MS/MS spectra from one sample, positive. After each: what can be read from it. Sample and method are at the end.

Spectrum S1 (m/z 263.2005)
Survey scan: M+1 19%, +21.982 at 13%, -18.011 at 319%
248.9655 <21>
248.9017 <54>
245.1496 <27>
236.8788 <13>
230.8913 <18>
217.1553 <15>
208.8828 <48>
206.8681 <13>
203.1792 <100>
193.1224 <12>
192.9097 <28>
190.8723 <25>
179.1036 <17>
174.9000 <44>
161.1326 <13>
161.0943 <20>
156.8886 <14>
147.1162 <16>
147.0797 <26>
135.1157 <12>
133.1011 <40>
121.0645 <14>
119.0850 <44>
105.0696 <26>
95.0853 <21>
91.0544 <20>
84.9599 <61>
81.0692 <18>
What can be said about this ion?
The ion is C17H27O2+. A better scan would help confirm this. RT 11.4 min. CE 32.

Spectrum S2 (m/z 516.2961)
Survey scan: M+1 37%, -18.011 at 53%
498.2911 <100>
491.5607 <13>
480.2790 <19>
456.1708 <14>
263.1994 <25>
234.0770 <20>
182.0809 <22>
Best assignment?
The ion is C29H42NO7+. A better scan would help confirm this. RT 11.4 min. CE 32.

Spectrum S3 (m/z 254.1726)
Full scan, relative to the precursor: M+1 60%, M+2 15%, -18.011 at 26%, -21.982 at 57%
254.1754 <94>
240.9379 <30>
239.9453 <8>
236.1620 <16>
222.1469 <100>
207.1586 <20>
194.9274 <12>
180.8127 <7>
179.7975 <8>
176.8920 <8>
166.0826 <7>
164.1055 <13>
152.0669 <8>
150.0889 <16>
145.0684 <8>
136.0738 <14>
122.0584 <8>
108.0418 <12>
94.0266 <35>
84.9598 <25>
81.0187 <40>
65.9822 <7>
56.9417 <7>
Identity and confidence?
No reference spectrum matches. No confident formula. Losses from the precursor: H2O to 236.1620, CH4O to 222.1469. RT 11.4 min. CE 32.

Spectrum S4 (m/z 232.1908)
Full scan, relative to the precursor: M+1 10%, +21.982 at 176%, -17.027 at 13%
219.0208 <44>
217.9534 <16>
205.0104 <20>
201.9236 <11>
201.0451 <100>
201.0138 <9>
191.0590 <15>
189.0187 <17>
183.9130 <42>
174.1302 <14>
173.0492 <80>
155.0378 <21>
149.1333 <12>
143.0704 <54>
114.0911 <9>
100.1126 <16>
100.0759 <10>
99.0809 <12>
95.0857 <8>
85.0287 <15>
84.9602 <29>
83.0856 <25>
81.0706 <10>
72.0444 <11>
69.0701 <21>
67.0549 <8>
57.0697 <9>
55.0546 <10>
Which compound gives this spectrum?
The ion is C12H26NO3+. This ion alone may not settle the call. Some main peaks are unassigned, so the spectrum may be mixed. RT 11.4 min. CE 32.

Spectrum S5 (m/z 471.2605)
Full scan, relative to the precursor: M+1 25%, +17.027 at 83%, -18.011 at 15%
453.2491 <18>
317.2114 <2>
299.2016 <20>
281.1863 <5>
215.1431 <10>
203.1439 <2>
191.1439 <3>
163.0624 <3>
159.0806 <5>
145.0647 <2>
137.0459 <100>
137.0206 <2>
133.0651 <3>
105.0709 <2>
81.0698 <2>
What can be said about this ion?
Tentative composition C25H35N4O5+. A better scan would help confirm this. Confidence 0.72. RT 11.4 min. CE 32.
Peak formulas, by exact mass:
  137.0459 = C5H5N4O+
  159.0806 = C11H11O+
  215.1431 = C15H19O+
  281.1863 = C15H25N2O3+
  299.2016 = C20H27O2+
  453.2491 = C25H33N4O4+ loss of H2O

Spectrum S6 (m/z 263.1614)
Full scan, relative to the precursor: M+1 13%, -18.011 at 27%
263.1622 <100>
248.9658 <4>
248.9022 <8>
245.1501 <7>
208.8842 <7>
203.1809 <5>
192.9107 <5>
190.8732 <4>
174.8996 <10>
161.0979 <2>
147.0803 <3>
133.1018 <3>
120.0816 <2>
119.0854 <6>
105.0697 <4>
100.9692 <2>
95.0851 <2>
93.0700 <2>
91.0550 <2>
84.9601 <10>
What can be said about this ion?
Reads as inorganic or metal-containing ion. A better scan would help confirm this. Confidence 0.78. RT 11.4 min. CE 32.

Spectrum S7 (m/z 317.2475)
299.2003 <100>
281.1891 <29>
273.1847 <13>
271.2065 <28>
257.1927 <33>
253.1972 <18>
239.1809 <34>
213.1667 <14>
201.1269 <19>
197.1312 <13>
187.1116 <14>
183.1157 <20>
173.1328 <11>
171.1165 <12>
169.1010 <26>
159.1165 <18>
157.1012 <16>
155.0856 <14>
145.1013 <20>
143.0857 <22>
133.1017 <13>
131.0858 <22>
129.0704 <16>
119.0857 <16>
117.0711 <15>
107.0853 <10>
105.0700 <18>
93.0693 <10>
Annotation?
The ion is C21H33O2+. Confidence 1.00. The spectrum may be mixed. RT 11.4 min. CE 32.
Peak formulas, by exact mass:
  93.0693 = C7H9+
  105.0700 = C8H9+
  107.0853 = C8H11+
  119.0857 = C9H11+
  129.0704 = C10H9+
  131.0858 = C10H11+
  133.1017 = C10H13+
  143.0857 = C11H11+
  145.1013 = C11H13+
  155.0856 = C12H11+
  157.1012 = C12H13+
  159.1165 = C12H15+
  169.1010 = C13H13+
  171.1165 = C13H15+
  173.1328 = C13H17+
  187.1116 = C13H15O+
  201.1269 = C14H17O+
  271.2065 = C19H27O+ loss of C2H6O
  273.1847 = C18H25O2+ loss of C3H8

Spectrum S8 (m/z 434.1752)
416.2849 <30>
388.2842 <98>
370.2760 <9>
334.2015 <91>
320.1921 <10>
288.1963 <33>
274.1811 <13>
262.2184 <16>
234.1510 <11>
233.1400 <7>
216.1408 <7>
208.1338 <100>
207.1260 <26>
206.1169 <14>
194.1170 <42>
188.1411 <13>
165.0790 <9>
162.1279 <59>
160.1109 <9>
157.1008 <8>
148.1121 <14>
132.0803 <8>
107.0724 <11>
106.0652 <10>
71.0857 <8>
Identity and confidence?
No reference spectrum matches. No confident formula. Small ions: 162.1279 C11H16N+, 157.1008 C12H13+, 148.1121 C10H14N+, 132.0803 C9H10N+, 106.0652 C7H8N+, 71.0857 C5H11+. The spectrum may be mixed. RT 11.4 min. CE 32.

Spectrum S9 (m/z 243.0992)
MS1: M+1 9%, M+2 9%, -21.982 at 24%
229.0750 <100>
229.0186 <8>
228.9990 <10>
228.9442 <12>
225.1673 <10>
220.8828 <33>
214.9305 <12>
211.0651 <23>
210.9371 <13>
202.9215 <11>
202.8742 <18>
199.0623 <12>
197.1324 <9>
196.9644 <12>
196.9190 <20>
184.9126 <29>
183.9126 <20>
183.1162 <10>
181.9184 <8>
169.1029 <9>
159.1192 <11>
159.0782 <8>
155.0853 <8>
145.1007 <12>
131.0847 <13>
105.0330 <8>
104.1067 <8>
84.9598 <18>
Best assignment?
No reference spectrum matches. No confident formula. Small ions: 145.1007 C11H13+, 104.1067 C5H14NO+. RT 11.5 min. CE 32.

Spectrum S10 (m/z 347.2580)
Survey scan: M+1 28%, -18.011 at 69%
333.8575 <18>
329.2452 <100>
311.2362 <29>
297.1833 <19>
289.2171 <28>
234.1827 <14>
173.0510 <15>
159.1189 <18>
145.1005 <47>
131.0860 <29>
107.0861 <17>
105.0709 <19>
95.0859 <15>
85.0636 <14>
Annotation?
The ion is C22H35O3+. RT 11.5 min. CE 32.

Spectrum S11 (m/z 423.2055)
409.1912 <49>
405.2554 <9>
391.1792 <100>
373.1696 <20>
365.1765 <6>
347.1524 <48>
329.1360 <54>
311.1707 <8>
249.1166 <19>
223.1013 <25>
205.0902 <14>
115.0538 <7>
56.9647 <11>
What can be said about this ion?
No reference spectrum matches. No confident formula. Losses from the precursor: CH4O to 391.1792. Small ions: 115.0538 C9H7+. The spectrum may be mixed. RT 11.5 min. CE 32.

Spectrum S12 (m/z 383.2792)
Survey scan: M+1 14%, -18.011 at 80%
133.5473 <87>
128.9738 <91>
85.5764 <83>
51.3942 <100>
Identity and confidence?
The ion is C22H39O5+. A better scan would help confirm this. RT 11.5 min. CE 32.

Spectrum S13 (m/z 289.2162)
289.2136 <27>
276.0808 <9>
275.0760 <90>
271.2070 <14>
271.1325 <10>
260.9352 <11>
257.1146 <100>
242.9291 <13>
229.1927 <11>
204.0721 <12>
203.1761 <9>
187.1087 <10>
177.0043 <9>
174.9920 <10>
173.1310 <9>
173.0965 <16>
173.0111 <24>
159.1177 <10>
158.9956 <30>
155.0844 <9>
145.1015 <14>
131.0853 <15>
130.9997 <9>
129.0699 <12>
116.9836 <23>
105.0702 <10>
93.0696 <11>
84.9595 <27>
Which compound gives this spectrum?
Tentative composition C19H29O2+. Some main peaks are unassigned, so the spectrum may be mixed. The spectrum may be mixed. RT 11.5 min. CE 32.

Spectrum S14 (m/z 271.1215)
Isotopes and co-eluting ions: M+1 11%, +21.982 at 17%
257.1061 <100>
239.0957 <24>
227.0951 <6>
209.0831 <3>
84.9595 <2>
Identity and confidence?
Reads as metal adduct ion. Confidence 0.72. RT 11.5 min. CE 32.

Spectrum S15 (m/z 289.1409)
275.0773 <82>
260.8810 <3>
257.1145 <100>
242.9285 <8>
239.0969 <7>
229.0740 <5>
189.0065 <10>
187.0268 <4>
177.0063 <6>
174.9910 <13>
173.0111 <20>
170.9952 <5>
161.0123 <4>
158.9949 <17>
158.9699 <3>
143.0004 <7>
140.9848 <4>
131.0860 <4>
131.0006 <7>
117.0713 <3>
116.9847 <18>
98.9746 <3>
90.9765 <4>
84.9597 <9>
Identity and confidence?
Tentative composition C15H22NaO4+. Some main peaks are unassigned, so the spectrum may be mixed. The spectrum may be mixed. RT 11.5 min. CE 32.

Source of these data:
Acquired on: Thermo Q Exactive HF-X Orbitrap
Study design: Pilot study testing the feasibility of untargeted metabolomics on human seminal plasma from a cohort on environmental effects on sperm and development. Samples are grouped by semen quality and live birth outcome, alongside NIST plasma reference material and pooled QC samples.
Run type: pooled QC
Sample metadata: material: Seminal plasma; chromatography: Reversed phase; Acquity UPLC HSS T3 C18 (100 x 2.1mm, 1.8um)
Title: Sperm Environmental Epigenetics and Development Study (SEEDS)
